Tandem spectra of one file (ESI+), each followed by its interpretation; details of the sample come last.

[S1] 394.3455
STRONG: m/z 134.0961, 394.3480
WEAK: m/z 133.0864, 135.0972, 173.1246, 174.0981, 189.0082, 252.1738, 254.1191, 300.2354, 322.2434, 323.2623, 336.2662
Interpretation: Ion formula C28H44N+; adduct and structure open. This scan alone may not settle the call. Observed at 7.4 min.

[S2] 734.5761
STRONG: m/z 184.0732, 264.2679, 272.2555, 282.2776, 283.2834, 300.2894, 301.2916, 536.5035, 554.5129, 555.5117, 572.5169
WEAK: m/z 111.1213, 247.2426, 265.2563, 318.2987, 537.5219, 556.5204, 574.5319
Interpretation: Mass differences fit C6H12O6 to 554.5129. Observed at 7.0 min.

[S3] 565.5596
STRONG: m/z 252.2678 [C17H34N+], 264.2702 [C18H34N+], 265.2726, 282.2780 [C18H36NO+], 283.2818, 310.3107 [C20H40NO+], 311.3142
WEAK: m/z 135.1183 [C10H15+], 164.9203, 252.2433, 253.2740, 281.2930 [C18H37N2+], 298.3028, 298.3303, 309.3252 [C20H41N2+], 314.3124, 459.3771, 565.5652 [precursor]
Interpretation: Tentatively N-[2-(hexadecanoylamino)ethyl]octadecanamide, CCCCCCCCCCCCCCCCCC(=O)NCCNC(=O)CCCCCCCCCCCCCCC or a related isomer (C36H72N2O2, [M+H]+). (p = 0.62). Observed at 7.3 min.
Possible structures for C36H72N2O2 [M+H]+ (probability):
0.62 N-[2-(hexadecanoylamino)ethyl]octadecanamide, CCCCCCCCCCCCCCCCCC(=O)NCCNC(=O)CCCCCCCCCCCCCCC
0.38 not listed

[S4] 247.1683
STRONG: m/z 107.0609 [C6H7N2+], 124.0873 [C6H10N3+], 125.0930, 148.0876 [C8H10N3+ (loss of C4H9N3)]
WEAK: m/z 83.0602 [C4H7N2+], 124.0273, 124.1604, 125.0668, 135.1045, 149.0685, 149.0883, 165.1136 [C8H13N4+ (loss of C4H6N2)], 166.1077, 187.0972, 189.1128 [C10H13N4+ (loss of C2H6N2)], 190.1003, 204.1181, 230.1435
Interpretation: Ion formula probably C12H19N6+. This scan alone may not settle the call. (p = 0.73). Observed at 8.0 min.

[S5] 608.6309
STRONG: m/z 115.0872, 254.2860 [C17H36N+], 268.2987 [C18H38N+], 269.3016, 340.3587 [C22H46NO+], 590.6220 [C40H80NO+ (loss of H2O)]
WEAK: m/z 95.0863 [C7H11+], 97.0965, 109.1026 [C8H13+], 240.2683 [C16H34N+], 254.2457 [C16H32NO+], 255.2682 [C17H35O+], 266.2501 [C17H32NO+], 270.9759, 296.3333 [C20H42N+], 299.3074, 312.3296, 341.3621
Interpretation: Ion formula probably C40H82NO2+. (p = 0.50). Observed at 7.6 min.
Possible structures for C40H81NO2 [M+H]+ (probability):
0.16 N-[(2S,3R)-3-hydroxyoctadecan-2-yl]docosanamide, CCCCCCCCCCCCCCCCCCCCCC(=O)NC(C)C(O)CCCCCCCCCCCCCCC
0.84 not listed

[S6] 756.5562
STRONG: m/z 184.0732 [C5H15NO4P+], 756.5568 [precursor]
WEAK: m/z 86.0862, 125.0007, 146.9805, 184.0190, 185.0632, 185.1728, 264.2563, 290.2711, 291.1606, 291.2260, 352.1942, 445.2960, 622.0206, 623.5383, 713.2516, 754.6096
Interpretation: C42H79NO8P+; most likely C42H78NO8P as [M+H]+. No structure assigned. Class: Glycerophospholipids. (p = 0.93). Observed at 7.0 min.

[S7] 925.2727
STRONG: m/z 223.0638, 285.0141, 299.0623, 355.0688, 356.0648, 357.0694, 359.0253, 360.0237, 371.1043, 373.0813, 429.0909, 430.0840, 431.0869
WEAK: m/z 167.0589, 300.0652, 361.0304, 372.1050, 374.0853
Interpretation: Reads as siloxane background ion. (p = 0.95). Observed at 7.6 min.

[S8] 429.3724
STRONG: m/z 135.0803 [C9H11O+], 149.0980, 163.1110 [C11H15O+], 165.0915 [C10H13O2+], 167.0706, 177.0897 [C11H13O2+], 191.1064 [C12H15O2+], 205.1217 [C13H17O2+], 219.1402 [C14H19O2+], 429.3701 [precursor]
WEAK: m/z 109.1047, 131.0854 [C10H11+], 137.0952 [C9H13O+], 152.0859, 173.0971 [C12H13O+], 201.1254, 233.1528 [C15H21O2+], 289.2180 [C19H29O2+]
Interpretation: Ion formula C29H49O2+; adduct and structure open. This scan alone may not settle the call. (p = 0.94). Observed at 7.7 min.

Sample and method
Organism: Mus musculus
Instrument: impact
Material: feces
Genotype: ApoE knockout
Study: ApoE-Knockout Mice Hypoxia Antibiotics
